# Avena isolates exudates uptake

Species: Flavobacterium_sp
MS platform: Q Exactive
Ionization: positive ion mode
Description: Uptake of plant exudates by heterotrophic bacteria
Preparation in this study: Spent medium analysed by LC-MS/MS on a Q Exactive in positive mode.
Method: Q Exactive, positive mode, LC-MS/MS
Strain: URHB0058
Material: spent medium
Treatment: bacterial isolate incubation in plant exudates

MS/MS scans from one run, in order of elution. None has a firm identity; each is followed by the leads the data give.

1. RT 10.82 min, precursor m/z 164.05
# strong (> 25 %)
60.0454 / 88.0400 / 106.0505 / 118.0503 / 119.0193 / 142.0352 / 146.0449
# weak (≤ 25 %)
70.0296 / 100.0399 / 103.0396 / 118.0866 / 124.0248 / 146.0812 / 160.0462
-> By mass alone: 103.0396 C4H7O3+, 100.0399 C4H6NO2+, 88.0400 C3H6NO2+, 70.0296 C3H4NO+, 60.0454 C2H6NO+.

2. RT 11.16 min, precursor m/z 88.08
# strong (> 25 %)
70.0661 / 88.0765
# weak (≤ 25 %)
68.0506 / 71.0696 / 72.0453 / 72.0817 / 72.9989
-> No confident match or formula.

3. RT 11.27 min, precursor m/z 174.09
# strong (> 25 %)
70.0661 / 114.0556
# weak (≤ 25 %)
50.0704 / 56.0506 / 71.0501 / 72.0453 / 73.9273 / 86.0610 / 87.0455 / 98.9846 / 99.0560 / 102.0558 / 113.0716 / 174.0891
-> By mass alone: 72.0453 C3H6NO+, 70.0661 C4H8N+.

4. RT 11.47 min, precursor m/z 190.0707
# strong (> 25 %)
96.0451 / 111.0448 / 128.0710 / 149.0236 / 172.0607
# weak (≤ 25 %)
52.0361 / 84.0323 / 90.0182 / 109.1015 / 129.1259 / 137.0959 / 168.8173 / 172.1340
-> By mass alone: 111.0448 C6H7O2+, 96.0451 C5H6NO+.

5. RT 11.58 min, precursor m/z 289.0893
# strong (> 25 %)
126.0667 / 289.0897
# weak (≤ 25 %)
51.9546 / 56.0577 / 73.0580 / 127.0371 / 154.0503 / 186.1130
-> By mass alone: 126.0667 C5H8N3O+.

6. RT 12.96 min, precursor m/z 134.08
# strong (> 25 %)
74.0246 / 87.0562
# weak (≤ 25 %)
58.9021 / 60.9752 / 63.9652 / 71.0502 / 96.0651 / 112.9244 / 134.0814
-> By mass alone: 87.0562 C3H7N2O+, 74.0246 C2H4NO2+.

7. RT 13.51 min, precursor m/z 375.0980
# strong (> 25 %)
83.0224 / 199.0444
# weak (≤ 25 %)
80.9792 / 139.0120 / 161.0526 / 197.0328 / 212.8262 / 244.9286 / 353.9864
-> Unassigned.

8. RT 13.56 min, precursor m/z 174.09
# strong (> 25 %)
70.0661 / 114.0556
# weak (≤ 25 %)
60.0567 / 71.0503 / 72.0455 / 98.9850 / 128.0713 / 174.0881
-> By mass alone: 70.0661 C4H8N+.

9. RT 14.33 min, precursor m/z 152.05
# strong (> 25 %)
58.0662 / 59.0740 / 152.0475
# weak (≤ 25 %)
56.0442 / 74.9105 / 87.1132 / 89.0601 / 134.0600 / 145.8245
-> By mass alone: 89.0601 C4H9O2+, 58.0662 C3H8N+.

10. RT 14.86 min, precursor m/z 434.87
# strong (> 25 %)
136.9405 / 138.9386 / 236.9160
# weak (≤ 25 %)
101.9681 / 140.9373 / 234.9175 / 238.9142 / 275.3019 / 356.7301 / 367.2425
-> Reads as inorganic or metal-containing ion.

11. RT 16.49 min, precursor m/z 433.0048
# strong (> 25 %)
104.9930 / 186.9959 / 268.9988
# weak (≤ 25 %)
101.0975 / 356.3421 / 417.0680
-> Likely salt cluster ion: C10H15O10Na6+.

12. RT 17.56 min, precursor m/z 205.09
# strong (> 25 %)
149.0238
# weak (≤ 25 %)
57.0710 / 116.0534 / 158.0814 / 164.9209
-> Tentative composition C8H14NO5+. What was isolated is the M+1 isotope of that ion.

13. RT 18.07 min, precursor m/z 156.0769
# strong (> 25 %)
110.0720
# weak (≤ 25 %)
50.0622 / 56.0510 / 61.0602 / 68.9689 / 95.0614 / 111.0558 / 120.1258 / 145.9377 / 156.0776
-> By mass alone: 95.0614 C5H7N2+.

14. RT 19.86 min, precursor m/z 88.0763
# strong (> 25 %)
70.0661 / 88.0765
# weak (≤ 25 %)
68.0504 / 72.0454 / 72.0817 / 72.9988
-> By mass alone: 72.0817 C4H10N+, 72.0454 C3H6NO+, 70.0661 C4H8N+.

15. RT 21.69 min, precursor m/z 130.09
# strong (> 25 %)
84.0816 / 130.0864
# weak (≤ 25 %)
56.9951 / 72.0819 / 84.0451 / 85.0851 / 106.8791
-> Not annotated.

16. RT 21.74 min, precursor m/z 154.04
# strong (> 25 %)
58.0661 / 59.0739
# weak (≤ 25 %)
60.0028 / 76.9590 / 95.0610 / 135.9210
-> Unknown.

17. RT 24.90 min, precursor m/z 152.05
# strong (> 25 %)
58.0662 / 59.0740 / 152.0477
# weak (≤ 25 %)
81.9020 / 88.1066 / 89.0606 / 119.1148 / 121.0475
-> By mass alone: 89.0606 C4H9O2+, 58.0662 C3H8N+.

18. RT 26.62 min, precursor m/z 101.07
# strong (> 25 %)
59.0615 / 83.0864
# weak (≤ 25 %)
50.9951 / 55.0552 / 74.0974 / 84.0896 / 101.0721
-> By mass alone: 59.0615 C2H7N2+, 55.0552 C4H7+.

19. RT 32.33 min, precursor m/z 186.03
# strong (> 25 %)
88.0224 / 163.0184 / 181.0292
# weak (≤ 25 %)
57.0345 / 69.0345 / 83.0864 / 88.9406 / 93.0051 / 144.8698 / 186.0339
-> Unassigned.

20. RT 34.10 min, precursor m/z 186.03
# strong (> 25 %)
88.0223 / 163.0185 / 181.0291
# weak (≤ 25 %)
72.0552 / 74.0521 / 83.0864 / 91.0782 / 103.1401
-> Unknown.

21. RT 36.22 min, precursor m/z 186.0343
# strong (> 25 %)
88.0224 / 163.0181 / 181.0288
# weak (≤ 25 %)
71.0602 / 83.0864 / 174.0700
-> By mass alone: 71.0602 C3H7N2+.

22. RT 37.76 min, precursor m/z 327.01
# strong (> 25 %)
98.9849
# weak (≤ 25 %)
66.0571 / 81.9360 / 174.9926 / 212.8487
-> Reads as inorganic or metal-containing ion.
